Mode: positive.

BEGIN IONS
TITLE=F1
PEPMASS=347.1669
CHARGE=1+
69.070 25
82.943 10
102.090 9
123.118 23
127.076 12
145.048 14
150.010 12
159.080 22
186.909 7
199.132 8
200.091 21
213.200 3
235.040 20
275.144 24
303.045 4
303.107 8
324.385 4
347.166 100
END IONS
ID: Unassigned. RT = 11.1 min

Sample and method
Organism or sample type: Homo sapiens
Instrument: 6540 Q-TOF LC/MS
Preparation in this study: Intracellular metabolites extracted with cold acetonitrile/water and methanol:ACN:water; HSS T3 C18 reversed-phase UPLC, Agilent 6540 Q-TOF, positive mode, data-dependent MS/MS.
Time: 16 h
Material: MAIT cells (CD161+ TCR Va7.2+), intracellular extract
Treatment: IL-12/IL-18 cytokines
Title: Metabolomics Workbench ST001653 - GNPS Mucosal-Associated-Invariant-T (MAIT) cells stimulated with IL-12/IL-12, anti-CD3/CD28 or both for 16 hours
